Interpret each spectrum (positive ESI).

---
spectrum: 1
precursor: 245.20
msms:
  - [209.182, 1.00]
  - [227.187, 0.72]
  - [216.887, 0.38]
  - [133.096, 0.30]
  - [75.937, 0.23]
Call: Reads as inorganic or metal-containing ion. This scan alone may not settle the call. Retention time: 878 s.

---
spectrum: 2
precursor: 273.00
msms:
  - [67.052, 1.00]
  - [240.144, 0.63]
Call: Reads as inorganic or metal-containing ion. This scan alone may not settle the call. Retention time: 878 s.

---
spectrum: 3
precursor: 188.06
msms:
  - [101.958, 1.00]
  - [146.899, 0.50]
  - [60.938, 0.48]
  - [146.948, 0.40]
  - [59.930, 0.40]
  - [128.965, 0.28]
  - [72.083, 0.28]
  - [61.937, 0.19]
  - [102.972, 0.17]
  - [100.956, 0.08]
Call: Reads as inorganic or metal-containing ion. Retention time: 878 s.

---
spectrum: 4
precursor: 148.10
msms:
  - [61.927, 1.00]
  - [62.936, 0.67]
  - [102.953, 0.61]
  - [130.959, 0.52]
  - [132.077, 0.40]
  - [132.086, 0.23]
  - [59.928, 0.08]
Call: Reads as inorganic or metal-containing ion. Retention time: 879 s.

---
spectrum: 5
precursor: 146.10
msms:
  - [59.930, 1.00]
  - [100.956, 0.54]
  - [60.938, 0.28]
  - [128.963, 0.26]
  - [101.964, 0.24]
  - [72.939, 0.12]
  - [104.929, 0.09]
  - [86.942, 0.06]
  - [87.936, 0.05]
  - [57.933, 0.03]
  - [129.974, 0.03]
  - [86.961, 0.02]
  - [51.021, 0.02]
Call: Reads as inorganic or metal-containing ion. Retention time: 879 s.

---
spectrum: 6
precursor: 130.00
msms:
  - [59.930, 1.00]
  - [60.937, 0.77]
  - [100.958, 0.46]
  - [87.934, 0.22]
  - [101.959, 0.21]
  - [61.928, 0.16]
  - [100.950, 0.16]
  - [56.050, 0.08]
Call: Reads as inorganic or metal-containing ion. Retention time: 880 s.

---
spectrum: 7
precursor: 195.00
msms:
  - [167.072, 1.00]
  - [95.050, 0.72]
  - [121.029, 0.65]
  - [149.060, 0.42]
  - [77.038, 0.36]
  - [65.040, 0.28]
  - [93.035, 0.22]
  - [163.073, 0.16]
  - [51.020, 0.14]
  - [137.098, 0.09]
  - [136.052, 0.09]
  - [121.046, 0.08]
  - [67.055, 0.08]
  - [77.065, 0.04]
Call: No confident formula. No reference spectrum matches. Retention time: 880 s.

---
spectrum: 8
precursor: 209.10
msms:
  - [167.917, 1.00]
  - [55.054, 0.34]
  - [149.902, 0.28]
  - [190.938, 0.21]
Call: Reads as inorganic or metal-containing ion. This scan alone may not settle the call. Retention time: 880 s.

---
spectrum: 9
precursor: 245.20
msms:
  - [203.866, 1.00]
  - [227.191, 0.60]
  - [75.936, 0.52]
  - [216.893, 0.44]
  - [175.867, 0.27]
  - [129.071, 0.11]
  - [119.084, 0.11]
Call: Reads as inorganic or metal-containing ion. This scan alone may not settle the call. Retention time: 880 s.

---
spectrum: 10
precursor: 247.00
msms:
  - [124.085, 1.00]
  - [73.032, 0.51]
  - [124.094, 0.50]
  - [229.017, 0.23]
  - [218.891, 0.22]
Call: Reads as inorganic or metal-containing ion. This scan alone may not settle the call. Retention time: 880 s.

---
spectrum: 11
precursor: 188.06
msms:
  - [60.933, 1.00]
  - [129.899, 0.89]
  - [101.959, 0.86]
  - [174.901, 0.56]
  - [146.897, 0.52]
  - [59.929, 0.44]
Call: Reads as inorganic or metal-containing ion. This scan alone may not settle the call. Retention time: 881 s.

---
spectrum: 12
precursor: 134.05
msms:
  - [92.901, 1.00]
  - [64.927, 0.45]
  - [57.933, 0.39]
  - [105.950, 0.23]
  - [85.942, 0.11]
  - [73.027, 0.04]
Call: Reads as inorganic or metal-containing ion. Retention time: 881 s.

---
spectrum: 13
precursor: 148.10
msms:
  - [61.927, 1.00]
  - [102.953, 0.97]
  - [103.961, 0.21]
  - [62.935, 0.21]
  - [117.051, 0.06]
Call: Reads as inorganic or metal-containing ion. This scan alone may not settle the call. Retention time: 881 s.

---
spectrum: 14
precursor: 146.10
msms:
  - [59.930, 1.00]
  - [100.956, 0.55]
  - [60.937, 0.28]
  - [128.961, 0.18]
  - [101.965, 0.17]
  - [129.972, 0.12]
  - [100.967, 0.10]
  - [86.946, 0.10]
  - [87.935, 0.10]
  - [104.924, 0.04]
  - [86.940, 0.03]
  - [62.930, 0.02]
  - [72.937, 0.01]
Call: Reads as inorganic or metal-containing ion. Retention time: 882 s.

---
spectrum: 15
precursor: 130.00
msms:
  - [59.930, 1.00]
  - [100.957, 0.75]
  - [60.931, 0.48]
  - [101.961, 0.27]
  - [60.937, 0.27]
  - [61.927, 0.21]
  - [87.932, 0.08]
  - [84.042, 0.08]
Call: Reads as inorganic or metal-containing ion. Retention time: 882 s.

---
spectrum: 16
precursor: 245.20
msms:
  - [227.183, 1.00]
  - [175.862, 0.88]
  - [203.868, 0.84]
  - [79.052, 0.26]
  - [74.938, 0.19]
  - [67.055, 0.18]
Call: Reads as inorganic or metal-containing ion. This scan alone may not settle the call. Retention time: 883 s.

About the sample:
Mass spectrometer: ABI Sciex 5600 TripleTOF
Run type: standard
Sample: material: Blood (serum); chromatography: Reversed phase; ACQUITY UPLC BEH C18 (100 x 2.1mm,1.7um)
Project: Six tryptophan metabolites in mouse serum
